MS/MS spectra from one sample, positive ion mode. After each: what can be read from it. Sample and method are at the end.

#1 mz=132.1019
86.0958; 100% (C5H12N+ (CH2O2 lost))
132.1010; 22% (precursor)
97.0104; 9%
98.0065; 7%
115.9619; 7%
110.9118; 4%
106.0138; 4%
Interpretation: Tentatively Leucine, CC(C)CC(N)C(=O)O or a related isomer (C6H13NO2, [M+H]+). Likely class: Carboxylic acids and derivatives. tR 579 s.
Structure candidates for C6H13NO2 [M+H]+, most likely first: Leucine, CC(C)CC(N)C(=O)O (0.52); Isoleucine, CCC(C)C(N)C(=O)O (0.07); other (0.41)

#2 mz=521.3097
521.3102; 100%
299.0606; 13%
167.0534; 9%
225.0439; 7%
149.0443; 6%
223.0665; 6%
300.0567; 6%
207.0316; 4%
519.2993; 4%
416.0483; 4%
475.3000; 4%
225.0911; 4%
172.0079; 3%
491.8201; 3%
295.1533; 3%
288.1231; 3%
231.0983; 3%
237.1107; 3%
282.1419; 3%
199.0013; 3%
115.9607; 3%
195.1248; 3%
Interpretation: Reads as siloxane background ion. This scan alone may not settle the call. tR 580 s.

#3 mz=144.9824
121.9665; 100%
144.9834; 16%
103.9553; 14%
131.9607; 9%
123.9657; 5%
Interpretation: Reads as inorganic or metal-containing ion. tR 580 s.

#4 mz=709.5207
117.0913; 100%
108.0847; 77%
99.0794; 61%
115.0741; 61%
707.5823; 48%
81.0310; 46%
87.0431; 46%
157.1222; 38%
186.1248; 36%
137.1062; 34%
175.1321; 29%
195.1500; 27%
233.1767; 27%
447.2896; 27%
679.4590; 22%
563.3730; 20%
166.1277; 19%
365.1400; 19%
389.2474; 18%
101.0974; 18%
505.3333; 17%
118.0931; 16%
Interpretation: Fragments with one fitting formula: 101.0974 C6H13O+, 87.0431 C4H7O2+. No confident formula. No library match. tR 581 s.

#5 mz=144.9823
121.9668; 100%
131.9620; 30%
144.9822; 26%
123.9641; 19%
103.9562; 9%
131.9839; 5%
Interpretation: Reads as inorganic or metal-containing ion. tR 581 s.

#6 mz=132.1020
86.0955; 100% (C5H12N+ (CH2O2 lost))
132.1015; 38% (precursor)
97.0093; 15%
115.9657; 9%
87.0987; 9%
116.9768; 6%
89.9982; 5%
103.9585; 5%
110.0143; 5%
Interpretation: Tentatively Leucine, CC(C)CC(N)C(=O)O or a related isomer (C6H13NO2, [M+H]+). Likely class: Carboxylic acids and derivatives. tR 582 s.
Structure candidates for C6H13NO2 [M+H]+, most likely first: Leucine, CC(C)CC(N)C(=O)O (0.51); Isoleucine, CCC(C)C(N)C(=O)O (0.07); other (0.42)

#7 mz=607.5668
325.3098; 100% (C21H41O2+)
265.2543; 93% (C18H33O+)
247.2401; 45%
121.1005; 37% (C9H13+)
85.1014; 33% (C6H13+)
283.2669; 32%
135.1184; 28%
151.1478; 28% (C11H19+)
266.2588; 24%
326.3147; 23%
241.2215; 17%
605.4299; 17%
95.0860; 16% (C7H11+)
297.2763; 15%
149.1313; 13%
97.1016; 13% (C7H13+)
604.4142; 13%
185.1577; 13%
604.5422; 13%
447.2620; 13%
143.1095; 12%
81.0678; 12%
Interpretation: Ion formula probably C39H75O4+. tR 583 s.

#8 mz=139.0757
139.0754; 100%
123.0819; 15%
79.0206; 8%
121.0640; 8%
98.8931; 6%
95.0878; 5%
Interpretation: Likely formula C8H10O2 ([M+H]+, ion C8H11O2+). tR 586 s.

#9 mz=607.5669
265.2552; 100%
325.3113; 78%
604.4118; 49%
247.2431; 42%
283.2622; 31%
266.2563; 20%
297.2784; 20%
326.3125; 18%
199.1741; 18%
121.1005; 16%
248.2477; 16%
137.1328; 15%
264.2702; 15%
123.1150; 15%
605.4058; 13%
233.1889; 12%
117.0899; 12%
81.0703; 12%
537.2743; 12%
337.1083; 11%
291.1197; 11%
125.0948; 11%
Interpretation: The ion is C39H75O4+. Much of the strong signal is not assigned to this ion. tR 586 s.

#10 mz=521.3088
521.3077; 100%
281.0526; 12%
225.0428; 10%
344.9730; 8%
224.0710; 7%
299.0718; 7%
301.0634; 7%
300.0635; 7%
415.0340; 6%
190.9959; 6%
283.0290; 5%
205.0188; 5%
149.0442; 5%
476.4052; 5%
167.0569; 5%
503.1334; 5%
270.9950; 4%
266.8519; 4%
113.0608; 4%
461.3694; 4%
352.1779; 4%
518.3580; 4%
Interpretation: Reads as siloxane background ion. This scan alone may not settle the call. tR 586 s.

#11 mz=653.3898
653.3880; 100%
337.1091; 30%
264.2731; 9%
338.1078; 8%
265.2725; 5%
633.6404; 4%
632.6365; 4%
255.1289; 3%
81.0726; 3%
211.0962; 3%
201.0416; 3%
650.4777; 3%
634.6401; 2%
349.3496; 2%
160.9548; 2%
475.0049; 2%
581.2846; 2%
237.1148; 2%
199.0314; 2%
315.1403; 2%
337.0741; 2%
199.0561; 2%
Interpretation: No confident formula. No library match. tR 587 s.

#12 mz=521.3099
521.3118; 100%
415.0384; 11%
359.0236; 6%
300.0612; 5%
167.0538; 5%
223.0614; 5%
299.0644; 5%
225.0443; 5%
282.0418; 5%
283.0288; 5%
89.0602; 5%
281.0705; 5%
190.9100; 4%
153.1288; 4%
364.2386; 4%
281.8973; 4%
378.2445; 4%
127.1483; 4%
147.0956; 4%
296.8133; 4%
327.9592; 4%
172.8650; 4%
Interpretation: Reads as siloxane background ion. This scan alone may not settle the call. tR 587 s.

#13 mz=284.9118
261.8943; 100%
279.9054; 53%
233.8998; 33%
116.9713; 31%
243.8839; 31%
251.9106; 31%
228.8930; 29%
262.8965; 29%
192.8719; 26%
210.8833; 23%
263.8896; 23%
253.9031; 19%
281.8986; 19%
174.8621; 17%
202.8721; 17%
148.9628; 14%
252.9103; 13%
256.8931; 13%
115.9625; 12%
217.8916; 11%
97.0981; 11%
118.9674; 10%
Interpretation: Reads as inorganic or metal-containing ion. This scan alone may not settle the call. tR 588 s.

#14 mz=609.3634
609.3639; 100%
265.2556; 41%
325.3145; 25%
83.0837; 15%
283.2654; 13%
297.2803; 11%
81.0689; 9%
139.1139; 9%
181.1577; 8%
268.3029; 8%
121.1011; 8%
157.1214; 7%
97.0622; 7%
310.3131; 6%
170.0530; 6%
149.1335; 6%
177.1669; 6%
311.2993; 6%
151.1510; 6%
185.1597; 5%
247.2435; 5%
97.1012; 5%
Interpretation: Fragments with one fitting formula: 149.1335 C11H17+, 121.1011 C9H13+, 97.1012 C7H13+. No confident formula. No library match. tR 588 s.

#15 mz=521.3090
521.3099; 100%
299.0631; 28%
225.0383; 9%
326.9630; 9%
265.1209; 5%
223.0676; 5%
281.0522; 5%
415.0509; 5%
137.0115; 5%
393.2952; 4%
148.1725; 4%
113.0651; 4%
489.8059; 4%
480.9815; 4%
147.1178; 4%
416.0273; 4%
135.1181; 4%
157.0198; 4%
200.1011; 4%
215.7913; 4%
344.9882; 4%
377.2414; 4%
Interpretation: Fragments with one fitting formula: 147.1178 C11H15+, 135.1181 C10H15+. No confident formula. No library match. tR 588 s.

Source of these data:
Acquired on: maXis
Run type: blank
Project: CMI - UVA Fecal Metabolomics 10.11.2018
Tags: CMI, GNPS, Fecal, Metabolomics
